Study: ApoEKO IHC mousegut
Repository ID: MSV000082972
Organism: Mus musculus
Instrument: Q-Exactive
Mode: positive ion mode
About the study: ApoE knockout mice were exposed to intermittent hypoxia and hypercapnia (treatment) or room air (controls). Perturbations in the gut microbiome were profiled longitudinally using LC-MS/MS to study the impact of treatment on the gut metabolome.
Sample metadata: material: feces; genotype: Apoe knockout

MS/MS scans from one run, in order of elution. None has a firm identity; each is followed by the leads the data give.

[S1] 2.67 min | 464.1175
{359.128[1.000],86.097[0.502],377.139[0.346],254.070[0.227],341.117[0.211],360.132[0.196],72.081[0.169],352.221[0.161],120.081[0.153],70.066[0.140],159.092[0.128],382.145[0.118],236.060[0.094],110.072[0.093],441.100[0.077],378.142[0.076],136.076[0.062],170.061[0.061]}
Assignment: Small ions: 159.092 C10H11N2+, 136.076 C8H10NO+, 120.081 C8H10N+, 110.072 C5H8N3+, 86.097 C5H12N+, 72.081 C4H10N+, 70.066 C4H8N+.

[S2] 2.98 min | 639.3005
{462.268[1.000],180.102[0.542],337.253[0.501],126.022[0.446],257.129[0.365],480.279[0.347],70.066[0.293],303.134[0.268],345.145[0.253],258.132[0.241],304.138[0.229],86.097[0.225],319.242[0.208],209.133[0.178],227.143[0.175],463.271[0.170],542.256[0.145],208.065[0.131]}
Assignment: Best ion formula, uncertain: C28H51N2O10S2+. Estimated probability 0.59.
Possible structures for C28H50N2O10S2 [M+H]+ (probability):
10% CC(CCC(=O)NCCS(=O)(=O)O)C1CCC2C3C(O)CC4CC(OS(=O)(=O)OCCN)CCC4(C)C3CC(O)C12C (in silico)
90% none of these
Annotated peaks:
70.066: C4H8N+
86.097: C5H12N+
126.022: C2H8NO3S+
180.102: C10H14NO2+
208.065: C7H14NO4S+
227.143: C16H19O+
257.129: C15H17N2O2+
258.132: C16H20NS+
303.134: C16H19N2O4+
304.138: C17H22NO2S+
462.268: C26H40NO4S+
480.279: C26H42NO5S+
542.256: C27H42O9S+•

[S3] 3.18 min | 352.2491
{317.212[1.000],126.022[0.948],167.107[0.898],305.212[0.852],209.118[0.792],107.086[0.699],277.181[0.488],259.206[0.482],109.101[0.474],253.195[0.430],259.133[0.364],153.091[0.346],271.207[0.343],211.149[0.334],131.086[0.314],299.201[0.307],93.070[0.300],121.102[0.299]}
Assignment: Ion formula C20H34NO4+; adduct and structure open. A better scan would help confirm this. Estimated probability 0.97.
Annotated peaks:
93.070: C7H9+
107.086: C8H11+
109.101: C8H13+
121.102: C9H13+
131.086: C10H11+
153.091: C9H13O2+
167.107: C10H15O2+
209.118: C12H17O3+
253.195: C19H25+ (loss of CH9NO4)
259.206: C18H27O+ (loss of C2H7NO3)
271.207: C19H27O+ (loss of CH7NO3)
277.181: C17H25O3+ (loss of C3H9NO)
299.201: C20H27O2+ (loss of 2 H2O + NH3)
305.212: C19H29O3+ (loss of CH5NO)
317.212: C20H29O3+ (loss of H2O + NH3)

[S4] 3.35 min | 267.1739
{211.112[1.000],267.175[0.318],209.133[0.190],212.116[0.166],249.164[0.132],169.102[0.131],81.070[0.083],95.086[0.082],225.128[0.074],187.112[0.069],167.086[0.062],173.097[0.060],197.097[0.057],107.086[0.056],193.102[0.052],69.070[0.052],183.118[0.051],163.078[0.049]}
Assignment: Best ion formula, uncertain: C19H23O+. Estimated probability 0.66.
Annotated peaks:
69.070: C5H9+
81.070: C6H9+
95.086: C7H11+
107.086: C8H11+
167.086: C13H11+
169.102: C13H13+ (loss of C6H10O)
173.097: C12H13O+ (loss of C7H10)
183.118: C14H15+ (loss of C5H8O)
187.112: C13H15O+ (loss of C6H8)
193.102: C15H13+ (loss of C4H10O)
197.097: C14H13O+ (loss of C5H10)
209.133: C16H17+ (loss of C3H6O)
211.112: C15H15O+ (loss of C4H8)
225.128: C16H17O+ (loss of C3H6)
249.164: C19H21+ (loss of H2O)
267.175: precursor

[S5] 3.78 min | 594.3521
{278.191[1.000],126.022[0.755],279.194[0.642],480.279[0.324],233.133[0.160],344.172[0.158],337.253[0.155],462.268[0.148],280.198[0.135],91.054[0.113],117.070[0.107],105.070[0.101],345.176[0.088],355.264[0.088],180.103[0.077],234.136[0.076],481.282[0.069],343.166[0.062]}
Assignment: Small ions: 117.070 C9H9+, 105.070 C8H9+, 91.054 C7H7+.

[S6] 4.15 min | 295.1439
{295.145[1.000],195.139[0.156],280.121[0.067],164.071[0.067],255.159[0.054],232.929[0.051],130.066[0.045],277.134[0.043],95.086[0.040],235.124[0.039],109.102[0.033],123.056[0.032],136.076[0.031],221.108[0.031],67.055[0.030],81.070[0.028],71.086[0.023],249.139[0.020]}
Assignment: Losses from the precursor: H2O to 277.134, CH2O2 to 249.139, C2H4O2 to 235.124. Ranked ion formulas (unconfirmed): C18H19N2O2+ 0.85. The first would be C18H18N2O2 as [M+H]+. Under C18H19N2O2+: assigned ions: 277.134 C18H17N2O+, 249.139 C17H17N2+, 235.124 C16H15N2+, 221.108 C15H13N2+, 164.071 C9H10NO2+, 136.076 C8H10NO+, 130.066 C9H8N+, 123.056 C6H7N2O+, 109.102 C8H13+, 95.086 C7H11+, 81.070 C6H9+, 71.086 C5H11+, 67.055 C5H7+.

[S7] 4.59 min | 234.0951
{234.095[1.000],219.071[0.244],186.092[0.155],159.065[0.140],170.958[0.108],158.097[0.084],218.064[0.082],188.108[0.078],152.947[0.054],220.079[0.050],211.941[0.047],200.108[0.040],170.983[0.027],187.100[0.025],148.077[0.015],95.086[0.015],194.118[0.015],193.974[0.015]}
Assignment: Ion formula C13H16NOS+; adduct and structure open. A better scan would help confirm this. Estimated probability 0.93.
Annotated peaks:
95.086: C7H11+
148.077: C9H10NO+ (loss of C4H6S)
158.097: C11H12N+ (loss of C2H4OS)
186.092: C12H12NO+ (loss of CH4S)
187.100: C12H13NO+•
188.108: C12H14NO+ (loss of CH2S)
200.108: C13H14NO+ (loss of H2S)
218.064: C12H12NOS+ (loss of CH4)
219.071: C12H13NOS+•
234.095: precursor

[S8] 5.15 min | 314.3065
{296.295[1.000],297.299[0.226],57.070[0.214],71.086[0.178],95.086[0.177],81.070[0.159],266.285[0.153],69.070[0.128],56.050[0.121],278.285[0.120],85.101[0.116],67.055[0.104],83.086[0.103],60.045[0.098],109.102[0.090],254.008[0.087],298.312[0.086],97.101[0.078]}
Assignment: Tentatively the lipid SPB 19:1;O2 (C19H39NO2, [M+H]+). Estimated probability 0.60.
Annotated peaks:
56.050: C3H6N+
57.070: C4H9+
60.045: C2H6NO+
67.055: C5H7+
69.070: C5H9+
71.086: C5H11+
81.070: C6H9+
83.086: C6H11+
85.101: C6H13+
95.086: C7H11+
97.101: C7H13+
109.102: C8H13+
266.285: C18H36N+ (loss of CH4O2)
278.285: C19H36N+ (loss of 2 H2O)
296.295: C19H38NO+ (loss of H2O)

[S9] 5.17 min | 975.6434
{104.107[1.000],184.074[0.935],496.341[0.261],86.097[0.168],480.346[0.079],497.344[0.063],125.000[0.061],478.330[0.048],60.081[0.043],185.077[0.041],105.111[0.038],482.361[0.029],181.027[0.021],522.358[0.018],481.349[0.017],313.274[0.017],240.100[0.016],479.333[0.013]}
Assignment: Small ions: 104.107 C5H14NO+, 86.097 C5H12N+.

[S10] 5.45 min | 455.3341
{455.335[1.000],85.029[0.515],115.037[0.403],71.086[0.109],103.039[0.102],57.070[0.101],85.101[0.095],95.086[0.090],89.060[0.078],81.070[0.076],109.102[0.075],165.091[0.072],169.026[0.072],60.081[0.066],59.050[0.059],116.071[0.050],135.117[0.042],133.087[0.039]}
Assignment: Best ion formula, uncertain: C24H48NaO6+. A better scan would help confirm this. Estimated probability 0.72.
Annotated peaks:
57.070: C4H9+
59.050: C3H7O+
71.086: C5H11+
81.070: C6H9+
85.029: C4H5O2+
85.101: C6H13+
95.086: C7H11+
103.039: C4H7O3+
109.102: C8H13+
115.037: C3H8NaO3+
135.117: C10H15+
165.091: C10H13O2+
455.335: precursor

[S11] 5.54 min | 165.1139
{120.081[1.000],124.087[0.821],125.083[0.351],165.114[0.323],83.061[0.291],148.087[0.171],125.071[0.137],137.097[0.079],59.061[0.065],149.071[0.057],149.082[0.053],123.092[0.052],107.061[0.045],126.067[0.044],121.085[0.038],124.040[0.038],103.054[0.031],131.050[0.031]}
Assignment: Ion formula C8H13N4+; adduct and structure open. Estimated probability 1.00.
Annotated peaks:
59.061: C2H7N2+
83.061: C4H7N2+ (loss of C4H6N2)
107.061: C6H7N2+ (loss of C2H6N2)
123.092: C7H11N2+ (loss of CH2N2)
124.087: C6H10N3+ (loss of C2H3N)
125.083: C5H9N4+ (loss of C3H4)
148.087: C8H10N3+ (loss of NH3)
149.082: C7H9N4+ (loss of CH4)
165.114: precursor

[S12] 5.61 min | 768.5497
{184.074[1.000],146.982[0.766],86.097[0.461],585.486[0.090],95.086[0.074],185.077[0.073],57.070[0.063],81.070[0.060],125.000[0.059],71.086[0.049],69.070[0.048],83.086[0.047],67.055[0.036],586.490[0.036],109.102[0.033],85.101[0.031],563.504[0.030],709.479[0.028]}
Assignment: Small ions: 95.086 C7H11+, 86.097 C5H12N+, 81.070 C6H9+, 57.070 C4H9+.

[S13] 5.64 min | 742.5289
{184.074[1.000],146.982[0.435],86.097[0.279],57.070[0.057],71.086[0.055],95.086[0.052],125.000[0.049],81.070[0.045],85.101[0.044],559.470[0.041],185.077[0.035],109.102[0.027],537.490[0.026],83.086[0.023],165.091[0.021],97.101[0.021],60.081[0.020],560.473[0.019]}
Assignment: Small ions: 95.086 C7H11+, 86.097 C5H12N+, 71.086 C5H11+, 57.070 C4H9+.

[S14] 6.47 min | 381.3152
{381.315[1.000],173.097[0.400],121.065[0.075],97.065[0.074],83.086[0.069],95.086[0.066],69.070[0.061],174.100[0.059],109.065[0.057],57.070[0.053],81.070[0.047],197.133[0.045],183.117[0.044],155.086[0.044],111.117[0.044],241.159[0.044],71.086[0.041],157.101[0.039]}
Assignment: Best ion formula, uncertain: C27H41O+. A better scan would help confirm this. Estimated probability 0.72.
Annotated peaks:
57.070: C4H9+
69.070: C5H9+
71.086: C5H11+
81.070: C6H9+
83.086: C6H11+
95.086: C7H11+
97.065: C6H9O+
109.065: C7H9O+
111.117: C8H15+
121.065: C8H9O+
155.086: C12H11+
157.101: C12H13+
173.097: C12H13O+
183.117: C14H15+
197.133: C15H17+
241.159: C17H21O+
381.315: precursor

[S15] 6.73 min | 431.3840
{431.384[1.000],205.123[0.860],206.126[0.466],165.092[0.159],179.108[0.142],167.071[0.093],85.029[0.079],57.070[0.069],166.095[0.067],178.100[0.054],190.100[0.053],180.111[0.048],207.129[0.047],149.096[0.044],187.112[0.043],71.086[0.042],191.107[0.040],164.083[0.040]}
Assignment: Small ions: 149.096 C10H13O+, 85.029 C4H5O2+, 57.070 C4H9+. Ranked ion formulas (unconfirmed): C24H51N2O4+ 0.32.

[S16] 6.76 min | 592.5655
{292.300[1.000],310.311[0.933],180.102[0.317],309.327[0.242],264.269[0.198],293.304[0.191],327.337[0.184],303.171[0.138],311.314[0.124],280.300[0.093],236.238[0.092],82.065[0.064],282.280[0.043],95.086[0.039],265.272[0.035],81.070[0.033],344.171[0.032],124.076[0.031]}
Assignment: Tentatively the lipid Cer 38:2;O2 (C38H73NO3, [M+H]+). Estimated probability 0.53.
Annotated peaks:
82.065: C5H8N+
180.102: C10H14NO2+
236.238: C16H30N+
264.269: C18H34N+
280.300: C19H38N+
282.280: C18H36NO+
292.300: C20H38N+
310.311: C20H40NO+

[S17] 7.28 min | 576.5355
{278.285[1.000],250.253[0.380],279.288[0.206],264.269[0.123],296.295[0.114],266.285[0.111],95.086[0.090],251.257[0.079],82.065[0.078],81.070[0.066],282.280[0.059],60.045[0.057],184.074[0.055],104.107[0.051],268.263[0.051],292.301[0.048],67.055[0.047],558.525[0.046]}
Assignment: Ion C37H70NO3+, likely [M+H]+ of C37H69NO3; structure open. Estimated probability 0.86.
Annotated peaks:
60.045: C2H6NO+
67.055: C5H7+
81.070: C6H9+
82.065: C5H8N+
95.086: C7H11+
104.107: C5H14NO+
250.253: C17H32N+
264.269: C18H34N+
266.285: C18H36N+
268.263: C17H34NO+
278.285: C19H36N+
282.280: C18H36NO+
292.301: C20H38N+
296.295: C19H38NO+
558.525: C37H68NO2+ (loss of H2O)

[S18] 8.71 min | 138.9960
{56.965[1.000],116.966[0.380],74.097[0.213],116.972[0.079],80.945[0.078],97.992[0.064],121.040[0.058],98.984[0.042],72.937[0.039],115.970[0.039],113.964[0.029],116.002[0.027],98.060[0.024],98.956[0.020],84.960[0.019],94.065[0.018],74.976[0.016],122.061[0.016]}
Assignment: Likely inorganic or metal-containing ion. Estimated probability 0.80.
